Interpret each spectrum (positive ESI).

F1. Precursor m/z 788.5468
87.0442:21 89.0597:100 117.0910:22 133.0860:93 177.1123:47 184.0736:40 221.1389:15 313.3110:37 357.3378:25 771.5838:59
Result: Probably PS 36:2, C42H78NO10P, as [M+H]+. A better scan would help confirm this. The spectrum may be mixed. RT = 182 s Collision energy 35.
Peak formulas, by exact mass: 357.3378 C22H45O3+; 313.3110 C20H41O2+; 184.0736 C5H15NO4P+; 117.0910 C6H13O2+; 87.0442 C4H7O2+

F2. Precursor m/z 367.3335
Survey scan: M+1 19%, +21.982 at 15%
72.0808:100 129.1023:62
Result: Likely formula C22H42N2O2 ([M+H]+, ion C22H43N2O2+). RT = 183 s Collision energy 35.
Peak formulas, by exact mass: 129.1023 C6H13N2O+; 72.0808 C4H10N+
Structure candidates for C22H42N2O2 [M+H]+, most likely first: CCCCCCCCCCCCCCCC(=O)NCC(=O)N1CCCC1 (in silico) 14%; other 86%

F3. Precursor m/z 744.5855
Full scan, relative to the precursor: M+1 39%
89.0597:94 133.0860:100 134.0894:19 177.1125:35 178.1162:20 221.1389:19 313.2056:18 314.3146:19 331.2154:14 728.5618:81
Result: [M+NH4]+ of C38H78O12; a weak lead is CCCCCCCCCCCCCCCCOCCOCCOCCOCCOCCOCCOCCOCCOCCOCCOCCO or something close to it. Likely class: Organooxygen compounds. RT = 183 s Collision energy 35.
Peak formulas, by exact mass: 331.2154 C20H29NO3+•; 221.1389 C10H21O5+; 89.0597 C4H9O2+
Structure candidates for C38H78O12 [M+NH4]+, most likely first: CCCCCCCCCCCCCCCCOCCOCCOCCOCCOCCOCCOCCOCCOCCOCCOCCO 29%; other 71%

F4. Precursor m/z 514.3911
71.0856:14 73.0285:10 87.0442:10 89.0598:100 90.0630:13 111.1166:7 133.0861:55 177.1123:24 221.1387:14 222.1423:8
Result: Low-mass fragments fit 111.1166 C8H15+, 89.0598 C4H9O2+, 87.0442 C4H7O2+, 73.0285 C3H5O2+, 71.0856 C5H11+. Possible markers: 89.0598 (polyethylene glycol unit). The spectrum may be mixed. RT = 184 s Collision energy 35.

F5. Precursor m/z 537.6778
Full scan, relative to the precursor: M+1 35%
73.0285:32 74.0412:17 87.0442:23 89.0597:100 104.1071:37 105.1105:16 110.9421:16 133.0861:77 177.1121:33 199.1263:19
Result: Low-mass fragments fit 104.1071 C5H14NO+, 89.0597 C4H9O2+, 87.0442 C4H7O2+, 73.0285 C3H5O2+. Possible markers: 104.1071 (choline), 89.0597 (polyethylene glycol unit). RT = 185 s Collision energy 35.

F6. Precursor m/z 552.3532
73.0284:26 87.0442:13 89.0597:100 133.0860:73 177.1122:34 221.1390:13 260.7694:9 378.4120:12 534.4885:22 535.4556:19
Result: Formula candidates: C30H50NO8+ 0.51. Under C30H50NO8+: fragments: 87.0442 C4H7O2+, 73.0284 C3H5O2+. The spectrum may be mixed. RT = 185 s Collision energy 35.

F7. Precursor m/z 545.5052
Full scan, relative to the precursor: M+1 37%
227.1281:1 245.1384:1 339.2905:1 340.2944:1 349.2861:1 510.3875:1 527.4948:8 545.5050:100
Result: Formula candidates: C35H65N2O2+ 0.93. Top candidate: [M+H]+ of C35H64N2O2. Under C35H65N2O2+: fragments: 527.4948 C35H63N2O+, 349.2861 C21H37N2O2+. Neutral losses: H2O to 527.4948. RT = 185 s Collision energy 35.

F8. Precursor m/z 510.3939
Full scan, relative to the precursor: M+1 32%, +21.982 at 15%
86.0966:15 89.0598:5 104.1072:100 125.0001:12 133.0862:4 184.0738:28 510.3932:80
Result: Probably LPC O-18:0, C26H56NO6P, as [M+H]+. RT = 186 s Collision energy 35.
Peak formulas, by exact mass: 510.3932 C26H57NO6P+ (precursor); 184.0738 C5H15NO4P+; 125.0001 C2H6O4P+; 104.1072 C5H14NO+; 86.0966 C5H12N+

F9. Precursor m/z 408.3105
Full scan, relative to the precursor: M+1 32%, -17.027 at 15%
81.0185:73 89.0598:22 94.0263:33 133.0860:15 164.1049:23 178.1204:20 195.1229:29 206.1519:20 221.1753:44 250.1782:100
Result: Low-mass fragments fit 89.0598 C4H9O2+. Possible markers: 89.0598 (polyethylene glycol unit). RT = 186 s Collision energy 35.

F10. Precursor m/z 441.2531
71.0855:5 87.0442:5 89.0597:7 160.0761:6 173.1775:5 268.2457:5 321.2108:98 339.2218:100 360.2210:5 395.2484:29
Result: Formula candidates: C21H37N4O4S+ 0.10. Neutral losses: CH2O2 to 395.2484. Low-mass fragments fit 89.0597 C4H9O2+, 87.0442 C4H7O2+. RT = 187 s Collision energy 35.

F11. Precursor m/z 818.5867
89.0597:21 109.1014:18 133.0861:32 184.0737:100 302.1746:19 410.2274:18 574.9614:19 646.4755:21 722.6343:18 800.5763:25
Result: Neutral losses: H2O to 800.5763. Low-mass fragments fit 109.1014 C8H13+, 89.0597 C4H9O2+. Possible markers: 89.0597 (polyethylene glycol unit). RT = 188 s Collision energy 35.

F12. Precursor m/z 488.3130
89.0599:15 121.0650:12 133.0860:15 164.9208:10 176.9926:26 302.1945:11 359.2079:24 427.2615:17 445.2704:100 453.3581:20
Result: Tentatively the lipid LPE O-18:1 (C23H48NO6P, [M+Na]+). A better scan would help confirm this. The spectrum may be mixed. RT = 188 s Collision energy 35.
Peak formulas, by exact mass: 445.2704 C21H43NaO6P+ (loss of C2H5N); 176.9926 C3H7NaO5P+; 121.0650 C8H9O+

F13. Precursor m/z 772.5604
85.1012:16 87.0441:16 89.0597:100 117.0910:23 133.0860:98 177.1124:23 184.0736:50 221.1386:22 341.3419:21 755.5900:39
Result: Low-mass fragments fit 117.0910 C6H13O2+, 89.0597 C4H9O2+, 87.0441 C4H7O2+, 85.1012 C6H13+. Possible markers: 89.0597 (polyethylene glycol unit). RT = 188 s Collision energy 35.

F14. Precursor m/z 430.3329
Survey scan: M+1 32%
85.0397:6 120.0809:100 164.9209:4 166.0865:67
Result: Formula candidates: C27H44NO3+ 0.79. Top candidate: [M+H]+ of C27H43NO3. Under C27H44NO3+: main product ions: 166.0865 C9H12NO2+, 120.0809 C8H10N+. RT = 189 s Collision energy 35.

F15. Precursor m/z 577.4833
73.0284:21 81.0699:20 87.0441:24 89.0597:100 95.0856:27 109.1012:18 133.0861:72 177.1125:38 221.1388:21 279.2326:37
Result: Low-mass fragments fit 109.1012 C8H13+, 95.0856 C7H11+, 89.0597 C4H9O2+, 87.0441 C4H7O2+, 81.0699 C6H9+, 73.0284 C3H5O2+. Possible markers: 89.0597 (polyethylene glycol unit). The spectrum may be mixed. RT = 190 s Collision energy 35.

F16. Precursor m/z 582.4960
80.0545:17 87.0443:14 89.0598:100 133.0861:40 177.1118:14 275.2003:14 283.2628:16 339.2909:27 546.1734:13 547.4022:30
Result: Likely formula C31H64O8 ([M+NH4]+, ion C31H68NO8+). A better scan would help confirm this. RT = 190 s Collision energy 35.
Peak formulas, by exact mass: 283.2628 C18H35O2+; 275.2003 C18H27O2+; 87.0443 C4H7O2+

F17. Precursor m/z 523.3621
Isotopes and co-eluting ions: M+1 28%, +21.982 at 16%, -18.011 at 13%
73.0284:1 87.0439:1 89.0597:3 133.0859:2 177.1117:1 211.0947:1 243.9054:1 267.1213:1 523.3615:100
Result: Tentative composition C28H52NaO7+. RT = 191 s Collision energy 35.
Peak formulas, by exact mass: 523.3615 C28H52NaO7+ (precursor); 267.1213 C12H20NaO5+; 211.0947 C9H16NaO4+; 87.0439 C4H7O2+; 73.0284 C3H5O2+

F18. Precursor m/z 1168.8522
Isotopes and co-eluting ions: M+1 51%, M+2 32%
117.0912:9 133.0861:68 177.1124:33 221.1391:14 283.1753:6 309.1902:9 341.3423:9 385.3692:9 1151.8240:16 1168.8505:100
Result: Likely formula C58H118O21 ([M+NH4]+, ion C58H122NO21+). RT = 191 s Collision energy 35.
Peak formulas, by exact mass: 1168.8505 C58H122NO21+ (precursor); 1151.8240 C58H119O21+ (loss of NH3); 385.3692 C24H49O3+; 341.3423 C22H45O2+; 309.1902 C14H29O7+; 283.1753 C12H27O7+; 221.1391 C10H21O5+; 117.0912 C6H13O2+
Structure candidates for C58H118O21 [M+NH4]+, most likely first: CCCCCCCCCCCCCCCCCCOCCOCCOCCOCCOCCOCCOCCOCCOCCOCCOCCOCCOCCOCCOCCOCCOCCOCCOCCOCCO 27%; other 73%

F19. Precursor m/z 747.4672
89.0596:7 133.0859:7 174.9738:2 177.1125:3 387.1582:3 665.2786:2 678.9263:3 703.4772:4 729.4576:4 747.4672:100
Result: Tentative composition C40H68NaO11+. The spectrum may be mixed. RT = 191 s Collision energy 35.

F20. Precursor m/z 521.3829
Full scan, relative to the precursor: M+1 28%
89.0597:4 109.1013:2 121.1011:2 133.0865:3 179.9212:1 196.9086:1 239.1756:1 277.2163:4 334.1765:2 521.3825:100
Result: Tentative composition C29H54NaO6+. This ion alone may not settle the call. RT = 192 s Collision energy 35.
Peak formulas, by exact mass: 521.3825 C29H54NaO6+ (precursor); 277.2163 C18H29O2+; 121.1011 C9H13+; 109.1013 C8H13+

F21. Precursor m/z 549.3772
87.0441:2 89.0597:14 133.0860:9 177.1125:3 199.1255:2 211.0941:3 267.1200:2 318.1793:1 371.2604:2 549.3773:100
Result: Tentative composition C30H54NaO7+. The spectrum may be mixed. RT = 192 s Collision energy 35.
Peak formulas, by exact mass: 549.3773 C30H54NaO7+ (precursor); 318.1793 C17H27NaO4+•; 267.1200 C12H20NaO5+; 211.0941 C9H16NaO4+; 87.0441 C4H7O2+

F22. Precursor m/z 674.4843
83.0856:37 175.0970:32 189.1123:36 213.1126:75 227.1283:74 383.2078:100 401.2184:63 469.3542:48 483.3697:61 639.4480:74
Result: The ion is C36H68NO10+. RT = 192 s Collision energy 35.
Peak formulas, by exact mass: 639.4480 C36H63O9+ (loss of H2O + NH3); 483.3697 C28H51O6+; 469.3542 C27H49O6+; 401.2184 C20H33O8+; 227.1283 C12H19O4+; 213.1126 C11H17O4+; 189.1123 C9H17O4+; 175.0970 C8H15O4+; 83.0856 C6H11+

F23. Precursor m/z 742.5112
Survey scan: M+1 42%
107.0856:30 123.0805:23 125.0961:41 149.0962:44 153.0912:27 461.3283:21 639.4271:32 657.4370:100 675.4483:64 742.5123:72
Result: [M+NH4]+ of C40H68O11; best candidate, uncertain: Nigericin, COC1CC(CC2CCC(C)C(C(C)C(=O)O)O2)OC2(OC(C)(C3CCC(C)(C4OC(C5OC(O)(CO)C(C)CC5C)CC4C)O3)CC2C)C1C. A better scan would help confirm this. RT = 193 s Collision energy 35.
Peak formulas, by exact mass: 742.5123 C40H72NO11+ (precursor); 675.4483 C39H63O9+ (loss of CH9NO2); 657.4370 C39H61O8+ (loss of CH11NO3); 639.4271 C39H59O7+; 461.3283 C28H45O5+; 153.0912 C9H13O2+; 149.0962 C10H13O+; 125.0961 C8H13O+; 123.0805 C8H11O+; 107.0856 C8H11+
Structure candidates for C40H68O11 [M+NH4]+, most likely first: Nigericin, COC1CC(CC2CCC(C)C(C(C)C(=O)O)O2)OC2(OC(C)(C3CCC(C)(C4OC(C5OC(O)(CO)C(C)CC5C)CC4C)O3)CC2C)C1C 53%; Abierixin, COC1CC(CC(O)CCC(C)C=C(C)C(=O)O)OC2(OC(C)(C3CCC(C)(C4OC(C5OC(O)(CO)C(C)CC5C)CC4C)O3)CC2C)C1C 14%; CC1CC(C)C(O)(CO)OC1C1CC(C)C(C2(C)CCC(C3(C)CC(C)C4(OC(CC5CCC(C)C(C(C)C(=O)O)O5)CC(CO)C4C)O3)O2)O1 3%; other 30%

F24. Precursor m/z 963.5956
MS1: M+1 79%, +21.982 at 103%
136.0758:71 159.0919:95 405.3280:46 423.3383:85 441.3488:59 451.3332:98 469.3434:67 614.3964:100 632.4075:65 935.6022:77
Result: Neutral losses: CO to 935.6022. Low-mass fragments fit 159.0919 C10H11N2+, 136.0758 C8H10NO+. Possible markers: 159.0919 (tryptophan immonium), 136.0758 (tyrosine immonium). RT = 193 s Collision energy 35.

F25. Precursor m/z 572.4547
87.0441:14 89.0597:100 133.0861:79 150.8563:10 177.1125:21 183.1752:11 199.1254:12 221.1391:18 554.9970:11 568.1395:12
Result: Formula candidates: C32H62NO7+ 0.41. Low-mass fragments fit 89.0597 C4H9O2+, 87.0441 C4H7O2+. Possible markers: 89.0597 (polyethylene glycol unit). The spectrum may be mixed. RT = 194 s Collision energy 35.

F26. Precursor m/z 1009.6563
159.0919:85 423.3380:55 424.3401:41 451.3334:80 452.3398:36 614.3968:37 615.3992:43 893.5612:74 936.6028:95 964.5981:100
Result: Neutral losses: C2H7N to 964.5981. Low-mass fragments fit 159.0919 C10H11N2+. Possible markers: 159.0919 (tryptophan immonium). The spectrum may be mixed. RT = 194 s Collision energy 35.

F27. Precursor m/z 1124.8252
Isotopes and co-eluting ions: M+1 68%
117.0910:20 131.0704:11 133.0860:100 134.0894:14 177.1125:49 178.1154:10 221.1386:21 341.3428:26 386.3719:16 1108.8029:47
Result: [M+NH4]+ of C56H114O20; a weak lead is CCCCCCCCCCCCCCCCCCOCCOCCOCCOCCOCCOCCOCCOCCOCCOCCOCCOCCOCCOCCOCCOCCOCCOCCOCCO or something close to it. RT = 194 s Collision energy 35.
Peak formulas, by exact mass: 341.3428 C22H45O2+; 221.1386 C10H21O5+; 131.0704 C6H11O3+; 117.0910 C6H13O2+
Structure candidates for C56H114O20 [M+NH4]+, most likely first: CCCCCCCCCCCCCCCCCCOCCOCCOCCOCCOCCOCCOCCOCCOCCOCCOCCOCCOCCOCCOCCOCCOCCOCCOCCO 46%; other 54%

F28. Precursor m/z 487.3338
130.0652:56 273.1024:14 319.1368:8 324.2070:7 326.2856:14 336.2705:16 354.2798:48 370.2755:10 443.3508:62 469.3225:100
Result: Neutral losses: H2O to 469.3225. Low-mass fragments fit 130.0652 C9H8N+. Possible markers: 130.0652 (indole methylene). The spectrum may be mixed. RT = 195 s Collision energy 35.

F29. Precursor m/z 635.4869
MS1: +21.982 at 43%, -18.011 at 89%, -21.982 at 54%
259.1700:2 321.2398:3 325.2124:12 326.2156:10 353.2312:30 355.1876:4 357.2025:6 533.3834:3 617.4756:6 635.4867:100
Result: Tentative composition C36H68NaO7+. RT = 196 s Collision energy 35.
Peak formulas, by exact mass: 635.4867 C36H68NaO7+ (precursor); 617.4756 C36H66NaO6+ (loss of H2O); 533.3834 C30H54NaO6+; 321.2398 C18H34NaO3+; 259.1700 C17H23O2+

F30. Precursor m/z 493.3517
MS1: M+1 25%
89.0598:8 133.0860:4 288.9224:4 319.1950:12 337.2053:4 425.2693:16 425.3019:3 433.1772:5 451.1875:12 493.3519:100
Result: Low-mass fragments fit 89.0598 C4H9O2+. Possible markers: 89.0598 (polyethylene glycol unit). RT = 196 s Collision energy 35.

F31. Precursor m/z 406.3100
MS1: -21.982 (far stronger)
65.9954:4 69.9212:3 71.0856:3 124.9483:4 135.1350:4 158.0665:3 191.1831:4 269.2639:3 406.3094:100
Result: The ion is C26H41NNaO+. This ion alone may not settle the call. RT = 196 s Collision energy 35.

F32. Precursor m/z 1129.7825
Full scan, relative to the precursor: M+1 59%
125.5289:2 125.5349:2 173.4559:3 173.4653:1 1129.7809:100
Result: Tentative composition C56H114NaO20+. This ion alone may not settle the call. RT = 197 s Collision energy 35.

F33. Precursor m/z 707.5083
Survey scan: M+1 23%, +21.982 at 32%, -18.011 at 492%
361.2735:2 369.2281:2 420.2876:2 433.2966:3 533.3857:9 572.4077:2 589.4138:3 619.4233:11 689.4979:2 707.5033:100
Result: Neutral losses: H2O to 689.4979. RT = 197 s Collision energy 35.

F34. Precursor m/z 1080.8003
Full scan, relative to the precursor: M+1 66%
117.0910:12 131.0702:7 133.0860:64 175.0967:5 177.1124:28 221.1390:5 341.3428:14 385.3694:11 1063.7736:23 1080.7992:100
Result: [M+NH4]+ of C54H110O19; a weak lead is CCCCCCCCCCCCCCCCCCOCCOCCOCCOCCOCCOCCOCCOCCOCCOCCOCCOCCOCCOCCOCCOCCOCCOCCO or something close to it. Likely class: Organooxygen compounds. RT = 197 s Collision energy 35.
Peak formulas, by exact mass: 1080.7992 C54H114NO19+ (precursor); 1063.7736 C54H111O19+ (loss of NH3); 385.3694 C24H49O3+; 341.3428 C22H45O2+; 221.1390 C10H21O5+; 175.0967 C8H15O4+; 131.0702 C6H11O3+; 117.0910 C6H13O2+
Structure candidates for C54H110O19 [M+NH4]+, most likely first: CCCCCCCCCCCCCCCCCCOCCOCCOCCOCCOCCOCCOCCOCCOCCOCCOCCOCCOCCOCCOCCOCCOCCOCCO 39%; CCCCCCCCCCCCCCCCC(C)OCCOCCOCCOCCOCCOCCOCCOCCOCCOCCOCCOCCOCCOCCOCCOCCOCCOCCO (in silico) 3%; other 58%

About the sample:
Instrument: Obitrap ID-X Tribrid
Method: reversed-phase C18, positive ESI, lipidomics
Run type: pooled QC
Sample: material: Bone
Dataset: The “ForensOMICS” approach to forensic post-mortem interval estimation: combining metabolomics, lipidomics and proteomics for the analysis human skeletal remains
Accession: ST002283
